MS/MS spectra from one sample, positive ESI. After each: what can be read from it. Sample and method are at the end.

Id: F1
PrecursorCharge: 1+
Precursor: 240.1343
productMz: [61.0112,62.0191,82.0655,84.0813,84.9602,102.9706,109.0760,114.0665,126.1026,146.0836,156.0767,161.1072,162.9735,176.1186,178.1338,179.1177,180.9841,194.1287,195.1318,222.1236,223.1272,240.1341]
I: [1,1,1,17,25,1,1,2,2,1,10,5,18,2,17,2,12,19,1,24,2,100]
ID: Low-mass fragments fit 161.1072 C10H13N2+, 156.0767 C6H10N3O2+, 126.1026 C6H12N3+, 114.0665 C4H8N3O+, 84.0813 C5H10N+, 82.0655 C5H8N+. No formula scored well. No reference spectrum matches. Retention time: 64 s.

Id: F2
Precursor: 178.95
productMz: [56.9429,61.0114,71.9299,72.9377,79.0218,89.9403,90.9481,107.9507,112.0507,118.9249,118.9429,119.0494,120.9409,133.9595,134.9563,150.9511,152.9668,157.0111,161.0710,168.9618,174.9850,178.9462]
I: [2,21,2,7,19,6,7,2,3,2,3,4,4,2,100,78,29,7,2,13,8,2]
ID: Likely inorganic or metal-containing ion. Retention time: 64 s.

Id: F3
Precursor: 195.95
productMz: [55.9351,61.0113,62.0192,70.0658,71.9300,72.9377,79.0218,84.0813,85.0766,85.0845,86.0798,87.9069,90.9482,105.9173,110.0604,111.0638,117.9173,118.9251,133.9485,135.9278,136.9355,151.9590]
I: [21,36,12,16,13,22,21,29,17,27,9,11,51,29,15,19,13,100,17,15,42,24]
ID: Likely inorganic or metal-containing ion. Retention time: 65 s.

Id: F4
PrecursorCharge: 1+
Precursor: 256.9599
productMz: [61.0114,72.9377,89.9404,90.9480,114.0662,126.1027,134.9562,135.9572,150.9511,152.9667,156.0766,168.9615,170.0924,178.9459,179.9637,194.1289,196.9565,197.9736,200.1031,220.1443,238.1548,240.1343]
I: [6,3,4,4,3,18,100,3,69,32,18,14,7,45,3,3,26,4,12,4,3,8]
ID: Likely inorganic or metal-containing ion. Retention time: 65 s.

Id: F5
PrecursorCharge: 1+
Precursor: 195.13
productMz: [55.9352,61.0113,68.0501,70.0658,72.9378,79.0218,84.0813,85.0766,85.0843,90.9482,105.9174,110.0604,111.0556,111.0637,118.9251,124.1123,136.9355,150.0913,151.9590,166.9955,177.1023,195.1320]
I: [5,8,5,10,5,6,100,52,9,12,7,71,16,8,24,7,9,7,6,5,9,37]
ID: No formula scored well. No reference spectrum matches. Retention time: 65 s.

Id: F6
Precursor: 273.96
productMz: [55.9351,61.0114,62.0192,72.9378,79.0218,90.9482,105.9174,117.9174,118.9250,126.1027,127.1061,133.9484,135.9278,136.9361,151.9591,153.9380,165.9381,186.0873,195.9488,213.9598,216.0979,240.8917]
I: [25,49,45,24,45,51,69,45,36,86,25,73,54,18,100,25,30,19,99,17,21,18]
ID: Likely inorganic or metal-containing ion. Retention time: 65 s.

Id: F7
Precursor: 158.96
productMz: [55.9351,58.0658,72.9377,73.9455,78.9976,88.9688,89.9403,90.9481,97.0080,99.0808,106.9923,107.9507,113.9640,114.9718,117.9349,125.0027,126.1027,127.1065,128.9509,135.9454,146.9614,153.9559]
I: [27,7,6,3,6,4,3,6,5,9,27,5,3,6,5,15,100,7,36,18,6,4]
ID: Likely inorganic or metal-containing ion. Retention time: 66 s.

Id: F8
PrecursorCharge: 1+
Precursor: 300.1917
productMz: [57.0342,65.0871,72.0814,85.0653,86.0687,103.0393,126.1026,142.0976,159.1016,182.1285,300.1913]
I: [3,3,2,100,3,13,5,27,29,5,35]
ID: Low-mass fragments fit 159.1016 C8H15O3+, 142.0976 C6H12N3O+, 126.1026 C6H12N3+, 103.0393 C4H7O3+, 85.0653 C5H9O+. No formula scored well. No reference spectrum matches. Retention time: 67 s.

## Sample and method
Sample origin: Euphorbiaceae
MS platform: Q-Exactive Plus
Preparation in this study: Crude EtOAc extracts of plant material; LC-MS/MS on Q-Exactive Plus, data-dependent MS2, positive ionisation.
Method: Q-Exactive Plus, ddMS2, positive mode
Material: plant crude extract
Extract: ethyl acetate
Setting: New Caledonia
Study: New Caledonian Euphorbiaceae part2
Accession: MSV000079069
